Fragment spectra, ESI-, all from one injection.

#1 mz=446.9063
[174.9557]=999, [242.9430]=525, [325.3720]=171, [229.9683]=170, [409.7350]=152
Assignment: Likely inorganic or metal-containing ion. Observed at 7.0 min. Energy setting: 25.

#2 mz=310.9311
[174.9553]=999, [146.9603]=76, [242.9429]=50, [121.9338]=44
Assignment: Likely inorganic or metal-containing ion. The spectrum may be mixed. Observed at 7.0 min. Energy setting: 25.

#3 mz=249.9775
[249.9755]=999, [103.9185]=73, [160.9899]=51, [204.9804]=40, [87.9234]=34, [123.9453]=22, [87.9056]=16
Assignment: Likely inorganic or metal-containing ion. Observed at 7.0 min. Energy setting: 25.

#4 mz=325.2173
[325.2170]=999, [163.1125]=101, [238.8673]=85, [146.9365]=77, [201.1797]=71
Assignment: Tentative composition C22H29O2-. A better scan would help confirm this. Observed at 7.0 min. Energy setting: 25.

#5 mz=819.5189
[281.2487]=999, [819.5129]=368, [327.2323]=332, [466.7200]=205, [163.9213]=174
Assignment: Tentative composition C46H76O10P-. Observed at 7.0 min. Energy setting: 25.

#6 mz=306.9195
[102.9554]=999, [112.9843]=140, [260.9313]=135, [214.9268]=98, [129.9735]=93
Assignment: Likely inorganic or metal-containing ion. Observed at 7.0 min. Energy setting: 25.

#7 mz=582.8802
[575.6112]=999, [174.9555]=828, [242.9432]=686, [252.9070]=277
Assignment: Likely inorganic or metal-containing ion. Observed at 7.0 min. Energy setting: 25.

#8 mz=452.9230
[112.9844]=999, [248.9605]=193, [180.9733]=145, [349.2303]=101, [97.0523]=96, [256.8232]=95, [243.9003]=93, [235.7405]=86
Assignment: Likely inorganic or metal-containing ion. Observed at 7.0 min. Energy setting: 25.

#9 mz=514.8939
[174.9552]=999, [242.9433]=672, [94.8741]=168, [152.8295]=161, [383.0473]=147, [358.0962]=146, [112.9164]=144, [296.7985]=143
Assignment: Likely inorganic or metal-containing ion. A better scan would help confirm this. Observed at 7.1 min. Energy setting: 25.

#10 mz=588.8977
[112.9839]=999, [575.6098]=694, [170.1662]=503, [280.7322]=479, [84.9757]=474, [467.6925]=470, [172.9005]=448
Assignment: Likely inorganic or metal-containing ion. Observed at 7.1 min. Energy setting: 25.

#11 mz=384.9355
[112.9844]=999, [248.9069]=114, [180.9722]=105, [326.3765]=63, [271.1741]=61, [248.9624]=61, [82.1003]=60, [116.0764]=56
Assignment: Probably not a sample metabolite as such: salt cluster ion, C6O6F9Na2-. Observed at 7.1 min. Energy setting: 25.

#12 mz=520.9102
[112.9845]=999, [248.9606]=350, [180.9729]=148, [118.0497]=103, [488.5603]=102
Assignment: Likely inorganic or metal-containing ion. Observed at 7.1 min. Energy setting: 25.

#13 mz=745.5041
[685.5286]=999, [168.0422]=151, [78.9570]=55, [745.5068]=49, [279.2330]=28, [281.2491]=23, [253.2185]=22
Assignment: Composition C40H74O10P-; not identified further. The spectrum may be mixed. Observed at 7.1 min. Energy setting: 25.

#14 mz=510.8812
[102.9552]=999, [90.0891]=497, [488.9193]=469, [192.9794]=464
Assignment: Likely inorganic or metal-containing ion. Observed at 7.1 min. Energy setting: 25.

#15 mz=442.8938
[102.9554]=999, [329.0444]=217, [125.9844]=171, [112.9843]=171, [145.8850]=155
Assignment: Likely inorganic or metal-containing ion. Observed at 7.1 min. Energy setting: 25.

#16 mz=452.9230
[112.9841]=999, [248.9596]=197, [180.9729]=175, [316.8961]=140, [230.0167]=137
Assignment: Likely inorganic or metal-containing ion. Observed at 7.1 min. Energy setting: 25.

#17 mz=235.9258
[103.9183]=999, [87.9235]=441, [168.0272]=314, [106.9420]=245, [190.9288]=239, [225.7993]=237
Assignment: Likely inorganic or metal-containing ion. Observed at 7.2 min. Energy setting: 25.

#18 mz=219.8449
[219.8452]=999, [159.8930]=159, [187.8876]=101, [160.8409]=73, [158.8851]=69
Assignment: Likely inorganic or metal-containing ion. Observed at 7.2 min. Energy setting: 25.

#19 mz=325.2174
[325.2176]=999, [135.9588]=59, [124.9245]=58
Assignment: Tentative composition C22H29O2-. A better scan would help confirm this. Observed at 7.2 min. Energy setting: 25.

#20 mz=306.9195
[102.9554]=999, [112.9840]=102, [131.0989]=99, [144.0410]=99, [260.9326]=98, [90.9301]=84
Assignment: Likely inorganic or metal-containing ion. Observed at 7.2 min. Energy setting: 25.

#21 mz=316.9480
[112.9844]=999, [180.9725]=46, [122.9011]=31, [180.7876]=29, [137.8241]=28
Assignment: Likely inorganic or metal-containing ion. Observed at 7.2 min. Energy setting: 25.

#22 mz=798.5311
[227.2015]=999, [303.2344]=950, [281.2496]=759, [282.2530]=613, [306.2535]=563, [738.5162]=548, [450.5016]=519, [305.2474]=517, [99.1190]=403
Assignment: Tentative composition C43H77NO10P-. A better scan would help confirm this. Observed at 7.2 min. Energy setting: 25.

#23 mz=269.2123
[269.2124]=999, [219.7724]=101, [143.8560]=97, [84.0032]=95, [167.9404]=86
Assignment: Tentative composition C16H29O3-. A better scan would help confirm this. Observed at 7.2 min. Energy setting: 25.

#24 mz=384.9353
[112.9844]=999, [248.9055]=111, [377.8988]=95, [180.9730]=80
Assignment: Probably not a sample metabolite as such: salt cluster ion, C6O6F9Na2-. Observed at 7.2 min. Energy setting: 25.

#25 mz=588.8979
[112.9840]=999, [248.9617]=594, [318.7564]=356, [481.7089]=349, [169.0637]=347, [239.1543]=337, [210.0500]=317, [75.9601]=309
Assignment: Likely inorganic or metal-containing ion. Observed at 7.2 min. Energy setting: 25.

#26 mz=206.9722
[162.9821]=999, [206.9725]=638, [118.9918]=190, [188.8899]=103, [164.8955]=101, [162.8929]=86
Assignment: Likely inorganic or metal-containing ion. Observed at 7.2 min. Energy setting: 25.

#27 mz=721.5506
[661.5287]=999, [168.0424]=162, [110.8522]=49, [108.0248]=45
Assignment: Neutral losses: C2H4O2 to 661.5287. Tentative composition C38H78N2O8P-. Observed at 7.3 min. Energy setting: 25.

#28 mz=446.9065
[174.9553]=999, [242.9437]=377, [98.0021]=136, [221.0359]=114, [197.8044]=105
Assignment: Likely inorganic or metal-containing ion. Observed at 7.3 min. Energy setting: 25.

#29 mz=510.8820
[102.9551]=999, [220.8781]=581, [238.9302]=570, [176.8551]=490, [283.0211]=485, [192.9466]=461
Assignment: Likely inorganic or metal-containing ion. Observed at 7.3 min. Energy setting: 25.

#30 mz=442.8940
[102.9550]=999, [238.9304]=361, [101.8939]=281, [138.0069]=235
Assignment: Likely inorganic or metal-containing ion. Observed at 7.3 min. Energy setting: 25.

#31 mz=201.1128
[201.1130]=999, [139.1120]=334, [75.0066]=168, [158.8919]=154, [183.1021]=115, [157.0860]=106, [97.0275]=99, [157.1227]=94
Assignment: Neutral losses: H2O to 183.1021, CO2 to 157.1227. Tentative composition C10H17O4-. A better scan would help confirm this. Observed at 7.3 min. Energy setting: 25.

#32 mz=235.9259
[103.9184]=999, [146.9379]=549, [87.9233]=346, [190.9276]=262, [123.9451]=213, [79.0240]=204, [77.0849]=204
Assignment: Likely inorganic or metal-containing ion. Observed at 7.3 min. Energy setting: 25.

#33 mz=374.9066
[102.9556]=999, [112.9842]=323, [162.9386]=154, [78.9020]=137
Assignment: Likely inorganic or metal-containing ion. Observed at 7.3 min. Energy setting: 25.

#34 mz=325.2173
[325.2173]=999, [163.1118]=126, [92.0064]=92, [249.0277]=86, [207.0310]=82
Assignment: Tentative composition C22H29O2-. A better scan would help confirm this. Observed at 7.3 min. Energy setting: 25.

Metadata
Sample origin: Homo sapiens
MS platform: Thermo Q Exactive Orbitrap
Preparation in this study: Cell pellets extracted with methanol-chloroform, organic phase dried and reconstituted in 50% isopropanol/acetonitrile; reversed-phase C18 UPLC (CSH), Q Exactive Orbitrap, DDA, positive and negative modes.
Medium: DMEM with 10% fetal bovine serum
Strain: RCC4
Method: negative ion mode
Genotype: STBD1 knockdown (shSTBD1)
Material: renal cancer cells
Extract: methanol-chloroform lipid extraction
Dataset: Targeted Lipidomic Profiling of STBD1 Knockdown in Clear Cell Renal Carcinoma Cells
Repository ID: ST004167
